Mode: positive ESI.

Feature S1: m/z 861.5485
[283.0428,100.0%] C5H16O11P+
[284.0669,33.9%]
[285.0846,13.4%]
[361.1213,7.6%]
[475.2547,10.4%] C23H39O10+
[503.2943,6.6%]
[505.2811,28.2%]
[507.7468,9.9%]
[518.5375,15.3%]
[519.6570,11.9%]
[523.3521,7.2%] C30H52O5P+
[536.5488,11.2%]
[537.6836,27.0%]
[577.4554,9.7%]
[579.4846,48.9%] C32H67O8+
[599.6329,14.0%]
[601.5695,14.5%]
[603.2927,7.6%] C29H48O11P+
[619.7025,16.1%]
[654.6634,7.9%]
[699.3795,21.8%]
[843.6685,21.2%]
Assignment: Best ion formula, uncertain: C45H82O13P+. This ion alone may not settle the call. Elutes at 2662 s.

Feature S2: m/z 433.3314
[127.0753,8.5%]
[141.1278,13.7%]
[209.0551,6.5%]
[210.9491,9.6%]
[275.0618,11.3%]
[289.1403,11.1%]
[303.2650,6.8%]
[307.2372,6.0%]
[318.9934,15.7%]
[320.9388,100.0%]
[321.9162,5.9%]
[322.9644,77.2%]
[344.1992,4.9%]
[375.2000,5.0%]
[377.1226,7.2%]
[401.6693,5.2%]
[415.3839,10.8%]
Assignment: Best ion formula, uncertain: C27H45O4+. Much of the strong signal is not assigned to this ion. Elutes at 2686 s.

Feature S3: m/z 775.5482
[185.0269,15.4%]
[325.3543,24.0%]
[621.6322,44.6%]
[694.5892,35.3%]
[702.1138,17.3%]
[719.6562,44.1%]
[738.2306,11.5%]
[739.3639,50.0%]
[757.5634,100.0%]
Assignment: Best ion formula, uncertain: C42H80O10P+. This ion alone may not settle the call. Much of the strong signal is not assigned to this ion. Elutes at 2691 s.

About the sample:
Organism or sample type: Homo sapiens
Instrument: LTQ Orbitrap Velos
Extract: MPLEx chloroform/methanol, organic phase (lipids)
Time: 48 h
Strain: Calu-3
Material: cultured lung cells, lipid extract
Treatment: mock infection
Method: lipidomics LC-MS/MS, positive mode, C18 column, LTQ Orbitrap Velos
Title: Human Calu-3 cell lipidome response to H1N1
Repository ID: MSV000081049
